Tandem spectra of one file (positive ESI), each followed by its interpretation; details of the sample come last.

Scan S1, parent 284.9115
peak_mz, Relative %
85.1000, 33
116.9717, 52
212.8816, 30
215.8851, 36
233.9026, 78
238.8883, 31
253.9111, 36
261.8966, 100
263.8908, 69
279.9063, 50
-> Reads as inorganic or metal-containing ion. It comes off at 504 s.

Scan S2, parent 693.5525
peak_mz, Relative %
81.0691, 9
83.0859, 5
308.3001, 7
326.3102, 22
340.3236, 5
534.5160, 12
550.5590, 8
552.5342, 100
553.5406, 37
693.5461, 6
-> Likely the lipid PE-Cer 35:0;O3 (C37H77N2O7P, [M+H]+). It comes off at 504 s.
Annotated peaks: 552.5342 = C35H70NO3+ | 83.0859 = C6H11+ | 81.0691 = C6H9+

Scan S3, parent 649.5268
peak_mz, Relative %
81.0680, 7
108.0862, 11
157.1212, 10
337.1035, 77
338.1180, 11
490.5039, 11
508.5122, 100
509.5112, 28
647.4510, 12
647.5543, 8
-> Tentative composition C35H74N2O6P+. A better scan would help confirm this. It comes off at 506 s.

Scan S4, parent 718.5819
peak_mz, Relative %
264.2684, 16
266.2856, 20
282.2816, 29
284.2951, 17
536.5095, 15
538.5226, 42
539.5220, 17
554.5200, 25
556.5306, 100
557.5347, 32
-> Tentative composition C40H80NO9+. It comes off at 507 s.

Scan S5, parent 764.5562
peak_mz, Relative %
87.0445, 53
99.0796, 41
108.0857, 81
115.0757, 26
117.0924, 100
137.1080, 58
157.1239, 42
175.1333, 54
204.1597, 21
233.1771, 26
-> Low-mass fragments fit 137.1080 C8H13N2+, 115.0757 C6H11O2+, 87.0445 C4H7O2+. No confident formula. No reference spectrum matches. It comes off at 507 s.

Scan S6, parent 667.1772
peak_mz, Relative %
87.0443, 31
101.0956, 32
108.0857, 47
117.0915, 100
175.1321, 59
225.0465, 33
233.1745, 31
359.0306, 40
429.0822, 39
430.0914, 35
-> Reads as siloxane background ion. A better scan would help confirm this. It comes off at 508 s.

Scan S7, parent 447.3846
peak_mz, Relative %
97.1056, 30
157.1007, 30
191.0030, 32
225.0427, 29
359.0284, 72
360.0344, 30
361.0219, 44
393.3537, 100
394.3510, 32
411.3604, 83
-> Tentative composition C29H51O3+. Much of the strong signal is not assigned to this ion. It comes off at 509 s.

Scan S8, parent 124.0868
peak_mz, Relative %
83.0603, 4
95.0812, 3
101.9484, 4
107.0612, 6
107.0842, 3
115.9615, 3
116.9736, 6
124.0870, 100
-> The ion is C6H10N3+. A better scan would help confirm this. It comes off at 512 s.

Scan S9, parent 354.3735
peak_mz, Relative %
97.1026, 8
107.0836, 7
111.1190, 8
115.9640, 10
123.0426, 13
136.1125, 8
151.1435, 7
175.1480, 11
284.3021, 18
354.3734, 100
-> Tentative composition C23H48NO+. A better scan would help confirm this. It comes off at 512 s.

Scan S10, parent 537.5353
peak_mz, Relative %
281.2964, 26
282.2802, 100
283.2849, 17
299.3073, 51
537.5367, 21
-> Tentatively N-[2-(hexadecanoylamino)ethyl]hexadecanamide, CCCCCCCCCCCCCCCC(=O)NCCNC(=O)CCCCCCCCCCCCCCC or a related isomer (C34H68N2O2, [M+H]+). Likely class: Fatty Acyls. It comes off at 513 s.
Annotated peaks: 537.5367 = C34H69N2O2+ (precursor) | 282.2802 = C18H36NO+ | 281.2964 = C18H37N2+
Possible structures for C34H68N2O2 [M+H]+ (probability): N-[2-(hexadecanoylamino)ethyl]hexadecanamide, CCCCCCCCCCCCCCCC(=O)NCCNC(=O)CCCCCCCCCCCCCCC (0.66) | not listed (0.34)

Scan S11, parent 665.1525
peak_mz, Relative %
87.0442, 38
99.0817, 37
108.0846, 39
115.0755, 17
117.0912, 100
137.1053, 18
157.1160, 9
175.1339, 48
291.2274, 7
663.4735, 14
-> Low-mass fragments fit 117.0912 C6H13O2+, 115.0755 C6H11O2+, 87.0442 C4H7O2+. No confident formula. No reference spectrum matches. It comes off at 514 s.

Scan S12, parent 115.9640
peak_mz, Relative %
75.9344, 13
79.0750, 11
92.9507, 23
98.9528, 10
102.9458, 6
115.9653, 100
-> Reads as inorganic or metal-containing ion. It comes off at 516 s.

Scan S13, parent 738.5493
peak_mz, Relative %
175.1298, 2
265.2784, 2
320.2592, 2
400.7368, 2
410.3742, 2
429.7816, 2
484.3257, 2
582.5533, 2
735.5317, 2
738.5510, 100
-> The ion is C40H77NNaO9+. This ion alone may not settle the call. It comes off at 517 s.

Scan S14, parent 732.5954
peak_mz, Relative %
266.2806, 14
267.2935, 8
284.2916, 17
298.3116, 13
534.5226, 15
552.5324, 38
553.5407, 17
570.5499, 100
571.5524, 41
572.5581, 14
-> Losses from the precursor: C6H12O6 to 552.5324. No confident formula. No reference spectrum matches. It comes off at 521 s.

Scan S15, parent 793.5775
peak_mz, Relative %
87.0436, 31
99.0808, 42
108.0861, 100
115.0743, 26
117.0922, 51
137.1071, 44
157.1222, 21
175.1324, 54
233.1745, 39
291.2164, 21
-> Low-mass fragments fit 157.1222 C9H17O2+, 137.1071 C8H13N2+, 99.0808 C6H11O+, 87.0436 C4H7O2+. No confident formula. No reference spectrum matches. It comes off at 521 s.

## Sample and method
Source: Homo sapiens
MS platform: maXis
Preparation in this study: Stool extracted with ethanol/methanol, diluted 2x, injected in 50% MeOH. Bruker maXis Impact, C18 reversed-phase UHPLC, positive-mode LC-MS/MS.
Treatment: antibiotic use within <6 months
Material: stool
Clinical group: vaginal birth
Extract: 90% EtOH
Project: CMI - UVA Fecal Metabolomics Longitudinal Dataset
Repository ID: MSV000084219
